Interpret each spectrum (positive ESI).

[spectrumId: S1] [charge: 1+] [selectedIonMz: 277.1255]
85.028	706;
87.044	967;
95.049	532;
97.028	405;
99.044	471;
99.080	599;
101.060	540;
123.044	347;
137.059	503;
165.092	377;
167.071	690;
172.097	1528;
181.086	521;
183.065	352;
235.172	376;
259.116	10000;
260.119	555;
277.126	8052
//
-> Best ion formula, uncertain: C10H22NaO7+. This scan alone may not settle the call. Confidence 0.73. tR 1.1 min.
Fragment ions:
  m/z 85.028 C4H5O2+
  m/z 87.044 C4H7O2+
  m/z 95.049 C6H7O+
  m/z 97.028 C5H5O2+
  m/z 99.044 C5H7O2+
  m/z 99.080 C6H11O+
  m/z 101.060 C5H9O2+
  m/z 137.059 C8H9O2+
  m/z 167.071 C9H11O3+
  m/z 181.086 C10H13O3+ loss of H9NaO4
  m/z 259.116 C10H20NaO6+ loss of H2O
  m/z 277.126 C10H22NaO7+ precursor

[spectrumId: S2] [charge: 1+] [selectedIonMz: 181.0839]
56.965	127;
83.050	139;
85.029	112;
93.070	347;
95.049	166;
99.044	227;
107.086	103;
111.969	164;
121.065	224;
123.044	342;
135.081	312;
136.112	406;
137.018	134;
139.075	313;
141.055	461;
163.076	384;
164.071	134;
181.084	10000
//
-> Best ion formula, uncertain: C8H14NaO3+. tR 1.1 min.

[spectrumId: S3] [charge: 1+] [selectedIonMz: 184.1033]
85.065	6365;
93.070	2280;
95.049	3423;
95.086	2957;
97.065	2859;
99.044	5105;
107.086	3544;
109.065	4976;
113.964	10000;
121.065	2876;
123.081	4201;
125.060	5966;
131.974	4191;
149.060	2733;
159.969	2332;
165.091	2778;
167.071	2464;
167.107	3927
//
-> By mass alone: 107.086 C8H11+. Formula: undetermined. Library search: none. tR 1.0 min.

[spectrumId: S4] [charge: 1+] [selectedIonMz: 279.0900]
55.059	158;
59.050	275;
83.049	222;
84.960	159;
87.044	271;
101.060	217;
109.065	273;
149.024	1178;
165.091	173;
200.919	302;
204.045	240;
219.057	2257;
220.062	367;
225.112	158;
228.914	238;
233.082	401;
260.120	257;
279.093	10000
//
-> Tentative formulas, best first: C14H16ClN2O2+ (57% of fragment height). The first would be C14H15ClN2O2 as [M+H]+. Assuming C14H16ClN2O2+: fragment formulas: 219.057 C13H12ClO+, 165.091 C10H13O2+, 109.065 C7H9O+, 101.060 C5H9O2+, 87.044 C4H7O2+, 83.049 C5H7O+, 59.050 C3H7O+. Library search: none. tR 1.1 min.

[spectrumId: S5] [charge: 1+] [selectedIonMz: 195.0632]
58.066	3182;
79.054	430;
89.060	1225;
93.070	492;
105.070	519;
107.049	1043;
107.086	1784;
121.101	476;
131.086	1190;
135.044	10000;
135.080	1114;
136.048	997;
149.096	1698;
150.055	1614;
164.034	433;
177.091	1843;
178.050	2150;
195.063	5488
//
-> Best ion formula, uncertain: C8H12NaO4+. This scan alone may not settle the call. Confidence 0.77. tR 1.1 min.
Fragment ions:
  m/z 79.054 C6H7+
  m/z 89.060 C4H9O2+
  m/z 93.070 C7H9+
  m/z 107.049 C7H7O+ loss of CH5NaO3
  m/z 135.044 C8H7O2+ loss of H5NaO2
  m/z 195.063 C8H12NaO4+ precursor

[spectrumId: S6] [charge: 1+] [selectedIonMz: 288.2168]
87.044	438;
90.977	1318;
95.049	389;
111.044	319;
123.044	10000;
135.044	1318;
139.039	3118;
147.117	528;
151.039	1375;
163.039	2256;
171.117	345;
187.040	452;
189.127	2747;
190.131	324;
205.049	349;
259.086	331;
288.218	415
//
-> Best ion formula, uncertain: C15H30NO4+. This scan alone may not settle the call. Confidence 0.73. tR 1.1 min.
Fragment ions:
  m/z 87.044 C4H7O2+
  m/z 123.044 C7H7O2+
  m/z 135.044 C8H7O2+
  m/z 139.039 C7H7O3+
  m/z 147.117 C11H15+
  m/z 189.127 C13H17O+ loss of C2H13NO3
  m/z 288.218 C15H30NO4+ precursor

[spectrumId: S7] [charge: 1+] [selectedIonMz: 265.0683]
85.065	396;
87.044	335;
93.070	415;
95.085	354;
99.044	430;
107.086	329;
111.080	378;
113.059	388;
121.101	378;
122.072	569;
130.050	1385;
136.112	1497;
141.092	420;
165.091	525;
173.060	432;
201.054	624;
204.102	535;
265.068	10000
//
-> Ion C11H14NaO6+, likely [M+Na]+ of C11H14O6; structure open. This scan alone may not settle the call. Confidence 0.73. tR 1.1 min.
Fragment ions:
  m/z 85.065 C5H9O+
  m/z 87.044 C4H7O2+
  m/z 93.070 C7H9+
  m/z 95.085 C7H11+
  m/z 99.044 C5H7O2+
  m/z 107.086 C8H11+
  m/z 111.080 C7H11O+
  m/z 113.059 C6H9O2+
  m/z 122.072 C8H10O+•
  m/z 141.092 C8H13O2+
  m/z 173.060 C11H9O2+ loss of H5NaO4
  m/z 265.068 C11H14NaO6+ precursor

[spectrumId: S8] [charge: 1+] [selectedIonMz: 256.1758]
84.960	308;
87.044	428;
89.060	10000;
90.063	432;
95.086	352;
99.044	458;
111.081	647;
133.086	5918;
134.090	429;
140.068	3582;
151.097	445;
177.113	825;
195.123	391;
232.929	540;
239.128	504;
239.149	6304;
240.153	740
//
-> Likely pentaethylene glycol, OCCOCCOCCOCCOCCO (C10H22O6, [M+NH4]+). Class: Organooxygen compounds. Confidence 0.81. tR 1.0 min.
Fragment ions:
  m/z 87.044 C4H7O2+
  m/z 89.060 C4H9O2+
  m/z 99.044 C5H7O2+
  m/z 111.081 C7H11O+
  m/z 133.086 C6H13O3+
  m/z 151.097 C6H15O4+
  m/z 177.113 C8H17O4+ loss of C2H9NO2
  m/z 239.149 C10H23O6+ loss of NH3
Ranked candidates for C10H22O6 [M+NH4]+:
  pentaethylene glycol, OCCOCCOCCOCCOCCO, p=81%
  other, p=19%

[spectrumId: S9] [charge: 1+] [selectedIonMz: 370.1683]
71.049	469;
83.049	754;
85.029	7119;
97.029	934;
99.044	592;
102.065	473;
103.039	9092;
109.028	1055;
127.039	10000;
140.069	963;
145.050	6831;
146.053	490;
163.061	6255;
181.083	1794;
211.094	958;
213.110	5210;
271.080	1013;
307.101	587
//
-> By mass alone: 127.039 C6H7O3+, 109.028 C6H5O2+, 103.039 C4H7O3+, 99.044 C5H7O2+, 97.029 C5H5O2+, 85.029 C4H5O2+, 83.049 C5H7O+. Formula: undetermined. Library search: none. tR 1.0 min.

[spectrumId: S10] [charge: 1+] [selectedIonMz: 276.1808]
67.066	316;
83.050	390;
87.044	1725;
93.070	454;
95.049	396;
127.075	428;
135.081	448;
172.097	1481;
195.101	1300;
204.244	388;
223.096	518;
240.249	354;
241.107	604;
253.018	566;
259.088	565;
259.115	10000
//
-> Best ion formula, uncertain: C13H26NO5+. This scan alone may not settle the call. Some main peaks are unassigned, so the spectrum may be mixed. tR 1.2 min.

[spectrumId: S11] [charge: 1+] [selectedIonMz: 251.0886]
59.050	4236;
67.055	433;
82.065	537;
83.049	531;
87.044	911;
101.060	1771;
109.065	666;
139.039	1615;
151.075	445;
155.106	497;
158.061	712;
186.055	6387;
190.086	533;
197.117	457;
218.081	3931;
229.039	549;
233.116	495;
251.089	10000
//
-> Best ion formula, uncertain: C11H16NaO5+. This scan alone may not settle the call. tR 1.1 min.

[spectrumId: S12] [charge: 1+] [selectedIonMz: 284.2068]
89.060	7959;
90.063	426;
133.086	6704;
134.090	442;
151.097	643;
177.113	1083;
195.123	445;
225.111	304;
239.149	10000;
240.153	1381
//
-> Tentatively 3,6,9,12,15-Pentaoxaheptadecan-1-ol, CCOCCOCCOCCOCCOCCO (C12H26O6, [M+NH4]+). Class: Organooxygen compounds. Confidence 0.55. tR 1.0 min.
Fragment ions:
  m/z 89.060 C4H9O2+
  m/z 133.086 C6H13O3+
  m/z 151.097 C6H15O4+
  m/z 195.123 C8H19O5+ loss of C4H11NO
  m/z 239.149 C10H23O6+ loss of C2H7N
Ranked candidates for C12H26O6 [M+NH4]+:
  3,6,9,12,15-Pentaoxaheptadecan-1-ol, CCOCCOCCOCCOCCOCCO, p=55%
  other, p=45%

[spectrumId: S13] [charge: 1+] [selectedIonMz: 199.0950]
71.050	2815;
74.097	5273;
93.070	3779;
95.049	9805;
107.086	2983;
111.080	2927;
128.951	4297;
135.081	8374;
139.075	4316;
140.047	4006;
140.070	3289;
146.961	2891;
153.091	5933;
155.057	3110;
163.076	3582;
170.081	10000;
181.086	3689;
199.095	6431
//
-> By mass alone: 170.081 C8H12NO3+, 135.081 C9H11O+, 111.080 C7H11O+, 107.086 C8H11+, 95.049 C6H7O+, 93.070 C7H9+, 71.050 C4H7O+. Formula: undetermined. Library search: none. tR 1.0 min.

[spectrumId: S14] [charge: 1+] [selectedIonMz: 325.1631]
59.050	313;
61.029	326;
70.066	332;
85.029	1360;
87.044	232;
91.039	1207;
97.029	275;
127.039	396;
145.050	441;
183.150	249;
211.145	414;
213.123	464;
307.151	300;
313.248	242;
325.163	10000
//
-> Neutral losses: H2O to 307.151. By mass alone: 145.050 C6H9O4+, 127.039 C6H7O3+, 97.029 C5H5O2+, 91.039 C3H7O3+, 87.044 C4H7O2+, 85.029 C4H5O2+, 70.066 C4H8N+, 61.029 C2H5O2+, 59.050 C3H7O+. Possible markers: 70.066 (proline immonium). Formula: undetermined. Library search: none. tR 1.1 min.

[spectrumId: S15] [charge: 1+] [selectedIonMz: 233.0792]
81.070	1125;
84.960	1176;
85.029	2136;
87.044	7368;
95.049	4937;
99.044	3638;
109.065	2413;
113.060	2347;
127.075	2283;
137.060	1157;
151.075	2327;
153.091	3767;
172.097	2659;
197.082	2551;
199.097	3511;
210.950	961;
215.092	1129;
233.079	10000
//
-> Best ion formula, uncertain: C11H14NaO4+. This scan alone may not settle the call. Confidence 0.85. tR 1.0 min.
Fragment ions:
  m/z 81.070 C6H9+
  m/z 85.029 C4H5O2+
  m/z 87.044 C4H7O2+
  m/z 95.049 C6H7O+
  m/z 99.044 C5H7O2+
  m/z 109.065 C7H9O+
  m/z 113.060 C6H9O2+
  m/z 127.075 C7H11O2+
  m/z 137.060 C8H9O2+ loss of C3H5NaO2
  m/z 151.075 C9H11O2+ loss of C2H3NaO2
  m/z 153.091 C9H13O2+ loss of C2HNaO2
  m/z 197.082 C10H13O4+ loss of CHNa
  m/z 233.079 C11H14NaO4+ precursor

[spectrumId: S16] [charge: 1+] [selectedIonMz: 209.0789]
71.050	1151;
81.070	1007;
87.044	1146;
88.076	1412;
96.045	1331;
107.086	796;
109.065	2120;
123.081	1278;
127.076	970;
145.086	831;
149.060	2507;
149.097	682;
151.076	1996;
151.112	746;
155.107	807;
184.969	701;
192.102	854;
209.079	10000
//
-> By mass alone: 145.086 C7H13O3+, 127.076 C7H11O2+, 123.081 C8H11O+, 109.065 C7H9O+, 107.086 C8H11+, 88.076 C4H10NO+, 87.044 C4H7O2+, 81.070 C6H9+, 71.050 C4H7O+. Formula: undetermined. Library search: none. tR 1.1 min.

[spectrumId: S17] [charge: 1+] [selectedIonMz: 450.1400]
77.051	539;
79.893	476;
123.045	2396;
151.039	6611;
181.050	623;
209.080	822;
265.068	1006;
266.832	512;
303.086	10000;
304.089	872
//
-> Best ion formula, uncertain: C21H24NO10+. Confidence 0.52. tR 1.2 min.
Fragment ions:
  m/z 123.045 C7H7O2+
  m/z 151.039 C8H7O3+
  m/z 181.050 C9H9O4+
  m/z 303.086 C16H15O6+

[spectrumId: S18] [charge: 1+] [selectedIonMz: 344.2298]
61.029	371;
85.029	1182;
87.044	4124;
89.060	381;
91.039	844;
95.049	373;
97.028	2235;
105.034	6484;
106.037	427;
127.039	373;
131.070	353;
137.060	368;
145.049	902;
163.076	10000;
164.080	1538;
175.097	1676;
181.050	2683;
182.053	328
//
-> Likely heptaethylene glycol, OCCOCCOCCOCCOCCOCCOCCO (C14H30O8, [M+NH4]+). Confidence 0.71. tR 1.1 min.
Fragment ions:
  m/z 85.029 C4H5O2+
  m/z 87.044 C4H7O2+
  m/z 91.039 C3H7O3+
  m/z 97.028 C5H5O2+
  m/z 105.034 C7H5O+
  m/z 145.049 C6H9O4+
  m/z 163.076 C10H11O2+
  m/z 175.097 C8H15O4+
Ranked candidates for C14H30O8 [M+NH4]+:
  heptaethylene glycol, OCCOCCOCCOCCOCCOCCOCCO, p=71%
  other, p=29%

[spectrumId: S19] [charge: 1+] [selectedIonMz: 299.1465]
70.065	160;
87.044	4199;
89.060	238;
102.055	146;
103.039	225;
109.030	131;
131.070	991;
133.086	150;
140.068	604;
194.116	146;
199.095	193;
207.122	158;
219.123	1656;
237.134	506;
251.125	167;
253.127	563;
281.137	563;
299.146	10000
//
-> Neutral losses: H2O to 281.137. By mass alone: 131.070 C6H11O3+, 103.039 C4H7O3+, 89.060 C4H9O2+, 87.044 C4H7O2+. Tentative formulas, best first: C13H24NaO6+ (67% of fragment height). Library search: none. tR 1.1 min.

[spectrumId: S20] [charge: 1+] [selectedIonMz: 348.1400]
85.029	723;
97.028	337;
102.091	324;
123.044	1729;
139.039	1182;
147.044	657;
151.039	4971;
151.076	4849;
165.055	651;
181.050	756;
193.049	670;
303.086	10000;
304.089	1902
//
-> By mass alone: 139.039 C7H7O3+, 123.044 C7H7O2+, 85.029 C4H5O2+. Formula: undetermined. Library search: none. tR 1.0 min.

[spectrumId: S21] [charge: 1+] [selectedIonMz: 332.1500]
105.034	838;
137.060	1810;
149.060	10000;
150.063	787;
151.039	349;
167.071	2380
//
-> Tentatively Diethylene glycol dibenzoate, O=C(OCCOCCOC(=O)c1ccccc1)c1ccccc1 (C18H18O5, [M+NH4]+). Class: Benzene and substituted derivatives. Confidence 0.67. tR 1.1 min.
Fragment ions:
  m/z 105.034 C7H5O+
  m/z 137.060 C8H9O2+
  m/z 149.060 C9H9O2+
  m/z 167.071 C9H11O3+
Ranked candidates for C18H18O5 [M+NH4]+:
  Diethylene glycol dibenzoate, O=C(OCCOCCOC(=O)c1ccccc1)c1ccccc1, p=67%
  other, p=33%

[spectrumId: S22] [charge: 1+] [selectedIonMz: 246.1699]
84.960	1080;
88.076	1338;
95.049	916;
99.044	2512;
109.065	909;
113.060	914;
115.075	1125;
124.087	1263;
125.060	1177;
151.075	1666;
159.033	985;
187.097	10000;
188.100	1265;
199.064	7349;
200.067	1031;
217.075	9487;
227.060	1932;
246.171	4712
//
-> Ion C12H24NO4+, likely [M]+ of C12H24NO4; structure open. tR 1.0 min.

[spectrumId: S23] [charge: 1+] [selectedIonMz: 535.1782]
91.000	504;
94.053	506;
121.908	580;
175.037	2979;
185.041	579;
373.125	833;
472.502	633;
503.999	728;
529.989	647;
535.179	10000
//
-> Best ion formula, uncertain: C24H32NaO12+. Confidence 0.74. tR 1.1 min.
Fragment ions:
  m/z 175.037 C8H8NaO3+
  m/z 185.041 C6H10NaO5+
  m/z 373.125 C18H22NaO7+
  m/z 535.179 C24H32NaO12+ precursor

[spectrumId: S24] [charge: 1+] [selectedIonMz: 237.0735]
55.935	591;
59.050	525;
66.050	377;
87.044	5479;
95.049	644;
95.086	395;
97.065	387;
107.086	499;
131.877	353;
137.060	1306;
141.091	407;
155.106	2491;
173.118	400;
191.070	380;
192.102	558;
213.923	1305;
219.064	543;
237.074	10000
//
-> Ion C10H14NaO5+, likely [M+Na]+ of C10H14O5; structure open. This scan alone may not settle the call. Confidence 0.74. tR 1.1 min.
Fragment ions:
  m/z 59.050 C3H7O+
  m/z 87.044 C4H7O2+
  m/z 95.049 C6H7O+
  m/z 95.086 C7H11+
  m/z 97.065 C6H9O+
  m/z 107.086 C8H11+
  m/z 137.060 C8H9O2+
  m/z 141.091 C8H13O2+ loss of C2HNaO3
  m/z 219.064 C10H12NaO4+ loss of H2O
  m/z 237.074 C10H14NaO5+ precursor

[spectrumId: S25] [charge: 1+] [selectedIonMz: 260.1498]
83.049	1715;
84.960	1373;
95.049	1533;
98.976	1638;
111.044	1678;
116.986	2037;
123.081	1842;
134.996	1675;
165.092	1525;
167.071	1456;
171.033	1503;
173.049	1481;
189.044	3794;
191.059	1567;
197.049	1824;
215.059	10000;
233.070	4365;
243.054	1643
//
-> Composition C12H22NO5+; not identified further. This scan alone may not settle the call. Some main peaks are unassigned, so the spectrum may be mixed. tR 1.1 min.

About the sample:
Organism: Homo sapiens
Instrument: Q Exactive
Study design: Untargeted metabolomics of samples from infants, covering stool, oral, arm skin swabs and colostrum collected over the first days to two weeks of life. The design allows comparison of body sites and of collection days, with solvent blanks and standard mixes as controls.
Sample: extract: ethanol-water (9:1); material: colostrum; time: day 8; method: C18 reverse phase, positive ESI, Q Exactive
Repository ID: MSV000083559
